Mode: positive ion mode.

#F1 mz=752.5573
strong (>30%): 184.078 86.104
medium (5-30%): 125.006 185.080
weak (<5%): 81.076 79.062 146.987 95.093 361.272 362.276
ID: Ion C43H79NO7P+, likely [M+H]+ of C43H78NO7P; structure open. Class: Glycerophospholipids. A better scan would help confirm this. (p = 0.87). It comes off at 360 s.
Peak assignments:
  184.078 C12H10NO+

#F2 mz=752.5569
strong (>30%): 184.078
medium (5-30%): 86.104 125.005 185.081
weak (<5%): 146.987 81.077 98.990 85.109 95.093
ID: Ion formula probably C41H80NNaO7P+. Class: Glycerophospholipids. This ion alone may not settle the call. (p = 0.77). It comes off at 364 s.
Peak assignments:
  184.078 C12H10NO+

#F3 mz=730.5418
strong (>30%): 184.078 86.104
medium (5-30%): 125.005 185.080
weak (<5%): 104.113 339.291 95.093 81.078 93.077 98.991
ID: Likely the lipid PC 32:2 (C40H76NO8P, [M+H]+). A better scan would help confirm this. (p = 0.89). It comes off at 309 s.
Peak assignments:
  184.078 C12H10NO+

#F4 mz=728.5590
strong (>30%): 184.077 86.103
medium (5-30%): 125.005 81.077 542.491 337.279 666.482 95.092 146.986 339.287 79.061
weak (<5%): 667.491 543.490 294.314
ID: Ion C41H79NO7P+, likely [M+H]+ of C41H78NO7P; structure open. (p = 0.75). It comes off at 295 s.
Peak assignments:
  146.986 C4H4O4P+
  184.077 C12H10NO+
  543.490 C33H68O3P+

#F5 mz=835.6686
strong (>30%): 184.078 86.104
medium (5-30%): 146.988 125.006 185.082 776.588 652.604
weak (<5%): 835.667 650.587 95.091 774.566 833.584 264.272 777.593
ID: Ion C49H92N2O6P+, likely [M+H]+ of C49H91N2O6P; structure open. Class: Sphingolipids. (p = 0.81). It comes off at 302 s.

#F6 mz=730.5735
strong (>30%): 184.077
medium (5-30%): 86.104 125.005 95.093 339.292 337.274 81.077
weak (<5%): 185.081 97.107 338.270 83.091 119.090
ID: Ion formula probably C41H81NO7P+. It comes off at 354 s.
Peak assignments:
  184.077 C12H10NO+
  337.274 C21H37O3+
  339.292 C21H39O3+

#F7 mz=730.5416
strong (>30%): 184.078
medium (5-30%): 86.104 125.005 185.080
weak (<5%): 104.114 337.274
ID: Ion C40H77NO8P+, likely [M+H]+ of C40H76NO8P; structure open. Class: Glycerophospholipids. A better scan would help confirm this. (p = 0.87). It comes off at 311 s.
Peak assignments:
  184.078 C12H10NO+

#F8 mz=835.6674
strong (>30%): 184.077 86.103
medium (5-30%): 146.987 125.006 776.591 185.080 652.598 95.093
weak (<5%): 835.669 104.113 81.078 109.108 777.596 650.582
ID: Ion C49H92N2O6P+, likely [M+H]+ of C49H91N2O6P; structure open. Class: Sphingolipids. (p = 0.75). It comes off at 306 s.
Peak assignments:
  184.077 C12H10NO+
  835.669 C49H92N2O6P+ precursor

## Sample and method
Organism: Mus musculus
Instrument: impact
Run details: material: ear tissue, lesion-adjacent edge or matched edge; time: 8 weeks post-infection; treatment: Leishmania major infection; extract: organic (dichloromethane:methanol 3:1)
Title: Leishmania major ear infection Apr 2017
